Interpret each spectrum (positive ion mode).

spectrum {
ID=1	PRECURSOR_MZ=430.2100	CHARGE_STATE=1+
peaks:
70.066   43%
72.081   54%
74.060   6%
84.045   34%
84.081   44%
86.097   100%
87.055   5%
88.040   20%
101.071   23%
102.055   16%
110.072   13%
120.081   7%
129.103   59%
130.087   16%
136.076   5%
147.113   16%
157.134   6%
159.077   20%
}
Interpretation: Small ions: 157.134 C8H17N2O+, 147.113 C6H15N2O2+, 136.076 C8H10NO+, 130.087 C6H12NO2+, 129.103 C6H13N2O+, 120.081 C8H10N+, 110.072 C5H8N3+, 102.055 C4H8NO2+, 101.071 C4H9N2O+, 88.040 C3H6NO2+, 87.055 C3H7N2O+, 86.097 C5H12N+, 84.081 C5H10N+, 84.045 C4H6NO+, 74.060 C3H8NO+, 72.081 C4H10N+, 70.066 C4H8N+. No confident formula. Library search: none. Retention 114 s.

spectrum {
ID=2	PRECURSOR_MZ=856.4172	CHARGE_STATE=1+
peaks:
70.066   90% [C4H8N+]
72.081   48% [C4H10N+]
84.045   7% [C4H6NO+]
84.081   18% [C5H10N+]
86.097   100% [C5H12N+]
101.071   17% [C4H9N2O+]
102.055   15% [C4H8NO2+]
104.053   16%
110.071   18% [C5H8N3+]
120.081   31% [C8H10N+]
129.102   23% [C6H13N2O+]
130.086   6% [C6H12NO2+]
136.076   19% [C8H10NO+]
155.082   7% [C7H11N2O2+]
169.097   6% [C8H13N2O2+]
215.140   16%
226.120   8%
234.124   16% [C12H16N3O2+]
}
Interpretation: Ion formula probably C38H59N9NaO12+. Another ion of the same compound would help confirm this. Retention 200 s.

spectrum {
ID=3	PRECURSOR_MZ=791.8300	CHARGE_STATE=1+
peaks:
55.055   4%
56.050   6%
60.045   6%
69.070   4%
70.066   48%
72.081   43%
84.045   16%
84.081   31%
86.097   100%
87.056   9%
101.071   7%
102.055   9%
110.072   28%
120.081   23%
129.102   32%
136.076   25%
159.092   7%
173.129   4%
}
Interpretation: Small ions: 159.092 C10H11N2+, 136.076 C8H10NO+, 129.102 C6H13N2O+, 120.081 C8H10N+, 110.072 C5H8N3+, 102.055 C4H8NO2+, 101.071 C4H9N2O+, 87.056 C3H7N2O+, 86.097 C5H12N+, 84.081 C5H10N+, 84.045 C4H6NO+, 72.081 C4H10N+, 70.066 C4H8N+, 60.045 C2H6NO+, 56.050 C3H6N+. No confident formula. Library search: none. Retention 254 s.

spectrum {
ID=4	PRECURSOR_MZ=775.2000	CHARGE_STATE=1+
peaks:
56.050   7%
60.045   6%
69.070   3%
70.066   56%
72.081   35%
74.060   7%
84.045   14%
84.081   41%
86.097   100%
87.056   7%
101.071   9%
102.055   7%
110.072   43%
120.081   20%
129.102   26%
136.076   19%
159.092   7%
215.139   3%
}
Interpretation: Small ions: 159.092 C10H11N2+, 136.076 C8H10NO+, 129.102 C6H13N2O+, 120.081 C8H10N+, 110.072 C5H8N3+, 102.055 C4H8NO2+, 101.071 C4H9N2O+, 87.056 C3H7N2O+, 86.097 C5H12N+, 84.081 C5H10N+, 84.045 C4H6NO+, 74.060 C3H8NO+, 72.081 C4H10N+, 70.066 C4H8N+, 60.045 C2H6NO+, 56.050 C3H6N+. No confident formula. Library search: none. Retention 255 s.

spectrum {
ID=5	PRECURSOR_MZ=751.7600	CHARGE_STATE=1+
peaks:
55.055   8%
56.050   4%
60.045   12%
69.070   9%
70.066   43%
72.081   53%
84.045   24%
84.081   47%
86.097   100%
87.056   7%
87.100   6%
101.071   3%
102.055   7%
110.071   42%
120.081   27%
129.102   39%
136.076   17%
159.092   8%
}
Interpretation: Small ions: 159.092 C10H11N2+, 136.076 C8H10NO+, 129.102 C6H13N2O+, 120.081 C8H10N+, 110.071 C5H8N3+, 102.055 C4H8NO2+, 87.056 C3H7N2O+, 86.097 C5H12N+, 84.081 C5H10N+, 84.045 C4H6NO+, 72.081 C4H10N+, 70.066 C4H8N+, 69.070 C5H9+, 60.045 C2H6NO+, 55.055 C4H7+. No confident formula. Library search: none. Retention 261 s.

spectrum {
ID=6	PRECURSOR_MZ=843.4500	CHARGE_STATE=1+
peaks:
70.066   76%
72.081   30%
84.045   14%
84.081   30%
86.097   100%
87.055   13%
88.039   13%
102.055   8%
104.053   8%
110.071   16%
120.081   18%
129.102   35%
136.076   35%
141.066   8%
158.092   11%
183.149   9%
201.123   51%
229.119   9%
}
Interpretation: Small ions: 158.092 C6H12N3O2+, 141.066 C6H9N2O2+, 136.076 C8H10NO+, 129.102 C6H13N2O+, 120.081 C8H10N+, 110.071 C5H8N3+, 102.055 C4H8NO2+, 88.039 C3H6NO2+, 87.055 C3H7N2O+, 86.097 C5H12N+, 84.081 C5H10N+, 84.045 C4H6NO+, 72.081 C4H10N+, 70.066 C4H8N+. No confident formula. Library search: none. Retention 273 s.

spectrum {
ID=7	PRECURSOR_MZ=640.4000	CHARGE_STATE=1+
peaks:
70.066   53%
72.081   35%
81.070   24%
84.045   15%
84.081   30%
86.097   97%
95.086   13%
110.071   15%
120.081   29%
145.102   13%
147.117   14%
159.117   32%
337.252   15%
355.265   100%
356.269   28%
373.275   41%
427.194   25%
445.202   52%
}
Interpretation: Small ions: 159.117 C12H15+, 147.117 C11H15+, 145.102 C11H13+, 120.081 C8H10N+, 110.071 C5H8N3+, 95.086 C7H11+, 86.097 C5H12N+, 84.081 C5H10N+, 84.045 C4H6NO+, 81.070 C6H9+, 72.081 C4H10N+, 70.066 C4H8N+. No confident formula. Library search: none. Retention 277 s.

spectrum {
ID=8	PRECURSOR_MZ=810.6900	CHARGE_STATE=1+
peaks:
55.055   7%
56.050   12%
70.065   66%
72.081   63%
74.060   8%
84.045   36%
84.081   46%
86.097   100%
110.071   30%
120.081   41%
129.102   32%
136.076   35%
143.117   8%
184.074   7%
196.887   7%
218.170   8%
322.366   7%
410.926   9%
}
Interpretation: Small ions: 136.076 C8H10NO+, 120.081 C8H10N+, 110.071 C5H8N3+, 86.097 C5H12N+, 84.081 C5H10N+, 84.045 C4H6NO+, 74.060 C3H8NO+, 72.081 C4H10N+, 70.065 C4H8N+, 56.050 C3H6N+, 55.055 C4H7+. No confident formula. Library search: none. Retention 321 s.

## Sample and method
Sample origin: Mus musculus
Instrument: Q Exactive
Preparation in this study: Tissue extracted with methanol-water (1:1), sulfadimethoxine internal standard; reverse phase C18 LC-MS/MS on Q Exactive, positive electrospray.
Extract: methanol-water (1:1)
Method: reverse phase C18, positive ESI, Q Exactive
Project: ABX 3D Mouse Plates 1-16
